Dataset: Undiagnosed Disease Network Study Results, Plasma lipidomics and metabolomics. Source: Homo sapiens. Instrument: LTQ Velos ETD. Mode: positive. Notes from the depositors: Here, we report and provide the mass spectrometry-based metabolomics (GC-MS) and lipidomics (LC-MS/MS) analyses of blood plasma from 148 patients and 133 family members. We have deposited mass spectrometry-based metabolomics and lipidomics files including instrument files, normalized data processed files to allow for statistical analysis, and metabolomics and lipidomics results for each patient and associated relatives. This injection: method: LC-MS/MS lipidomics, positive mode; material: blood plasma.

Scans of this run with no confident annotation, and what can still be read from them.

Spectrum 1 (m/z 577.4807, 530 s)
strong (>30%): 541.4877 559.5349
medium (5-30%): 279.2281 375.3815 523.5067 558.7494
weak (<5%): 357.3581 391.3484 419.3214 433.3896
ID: The ion is C36H65O5+. This scan alone may not settle the call. Some main peaks are unassigned, so the spectrum may be mixed.

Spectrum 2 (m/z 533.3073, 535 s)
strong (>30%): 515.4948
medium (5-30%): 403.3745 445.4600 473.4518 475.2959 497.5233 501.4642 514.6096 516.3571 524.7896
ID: Ion formula probably C30H45O8+. This scan alone may not settle the call. Some main peaks are unassigned, so the spectrum may be mixed.

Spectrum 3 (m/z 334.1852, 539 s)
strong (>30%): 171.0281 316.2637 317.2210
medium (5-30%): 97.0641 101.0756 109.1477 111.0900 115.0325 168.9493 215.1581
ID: Unknown.

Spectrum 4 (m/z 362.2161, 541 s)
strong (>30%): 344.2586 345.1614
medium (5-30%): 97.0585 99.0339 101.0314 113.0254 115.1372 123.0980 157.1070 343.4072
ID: The ion is C17H32NO7+. This scan alone may not settle the call. Some main peaks are unassigned, so the spectrum may be mixed.

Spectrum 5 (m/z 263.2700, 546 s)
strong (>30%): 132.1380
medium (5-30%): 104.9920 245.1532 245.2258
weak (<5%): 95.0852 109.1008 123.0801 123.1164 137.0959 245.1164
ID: Ion formula probably C14H35N2O2+. Confidence 0.74.
Peaks: m/z 109.1008 C8H13+ (loss of C6H22N2O2); m/z 132.1380 C7H18NO+ (loss of C7H17NO)

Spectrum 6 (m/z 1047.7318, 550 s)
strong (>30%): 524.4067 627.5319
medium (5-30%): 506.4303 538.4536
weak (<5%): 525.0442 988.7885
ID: The ion is C52H109N2O14P2+. This scan alone may not settle the call. Some main peaks are unassigned, so the spectrum may be mixed.

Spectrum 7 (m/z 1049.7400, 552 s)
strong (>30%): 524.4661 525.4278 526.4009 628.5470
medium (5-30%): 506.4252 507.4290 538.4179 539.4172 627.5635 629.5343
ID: The ion is C52H109N2O14P2+. The selected precursor is its M+2 isotope peak.

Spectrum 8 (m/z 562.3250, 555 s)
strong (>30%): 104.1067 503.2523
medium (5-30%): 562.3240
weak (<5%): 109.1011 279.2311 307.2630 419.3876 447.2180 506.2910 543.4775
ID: A weak lead: LPC 18:0, C26H54NO7P, [M+K]+. Confidence 0.69.
Peaks: m/z 104.1067 C5H14NO+; m/z 503.2523 C23H45KO7P+ (loss of C3H9N); m/z 562.3240 C26H54KNO7P+ precursor

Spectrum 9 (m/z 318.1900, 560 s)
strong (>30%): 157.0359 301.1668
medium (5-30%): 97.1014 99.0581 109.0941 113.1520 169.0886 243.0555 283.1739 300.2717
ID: The ion is C15H28NO6+. This scan alone may not settle the call.

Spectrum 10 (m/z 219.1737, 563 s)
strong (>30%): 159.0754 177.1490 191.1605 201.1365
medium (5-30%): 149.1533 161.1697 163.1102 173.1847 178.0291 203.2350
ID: Ion formula probably C15H23O+. This scan alone may not settle the call. Some main peaks are unassigned, so the spectrum may be mixed.

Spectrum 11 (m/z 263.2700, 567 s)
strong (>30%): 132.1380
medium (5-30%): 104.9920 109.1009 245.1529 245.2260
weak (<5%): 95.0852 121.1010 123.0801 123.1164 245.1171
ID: Ion formula probably C14H35N2O2+. Confidence 0.74.
Peaks: m/z 109.1009 C8H13+ (loss of C6H22N2O2); m/z 132.1380 C7H18NO+ (loss of C7H17NO)

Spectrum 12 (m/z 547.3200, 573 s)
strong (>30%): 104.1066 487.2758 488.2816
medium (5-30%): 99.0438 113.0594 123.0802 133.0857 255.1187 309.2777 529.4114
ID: Low-mass fragments fit 133.0857 C6H13O3+, 123.0802 C8H11O+, 113.0594 C6H9O2+, 104.1066 C5H14NO+, 99.0438 C5H7O2+. Possible markers: 104.1066 (choline).

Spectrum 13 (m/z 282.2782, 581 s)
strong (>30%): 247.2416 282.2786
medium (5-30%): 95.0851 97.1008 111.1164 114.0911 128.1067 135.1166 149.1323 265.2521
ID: A weak lead: FA 18:1 amide, C18H35NO, [M+H]+. Confidence 0.53.
Peaks: m/z 95.0851 C7H11+ (loss of C11H25NO); m/z 97.1008 C7H13+ (loss of C11H23NO); m/z 111.1164 C8H15+ (loss of C10H21NO); m/z 114.0911 C6H12NO+ (loss of C12H24); m/z 128.1067 C7H14NO+ (loss of C11H22); m/z 135.1166 C10H15+ (loss of C8H21NO); m/z 149.1323 C11H17+ (loss of C7H19NO); m/z 247.2416 C18H31+ (loss of H2O + NH3); m/z 265.2521 C18H33O+ (loss of NH3); m/z 282.2786 C18H36NO+ precursor

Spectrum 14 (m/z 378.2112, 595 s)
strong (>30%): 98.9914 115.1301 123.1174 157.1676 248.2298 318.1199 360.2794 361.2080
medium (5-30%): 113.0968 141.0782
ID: Ion formula probably C17H32NO8+. This scan alone may not settle the call. Some main peaks are unassigned, so the spectrum may be mixed.

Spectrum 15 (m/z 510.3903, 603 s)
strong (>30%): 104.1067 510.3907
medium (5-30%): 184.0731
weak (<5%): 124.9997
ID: Likely the lipid LPC O-18:0 (C26H56NO6P, [M+H]+). Confidence 0.76.
Peaks: m/z 104.1067 C5H14NO+; m/z 184.0731 C5H15NO4P+; m/z 510.3907 C26H57NO6P+ precursor
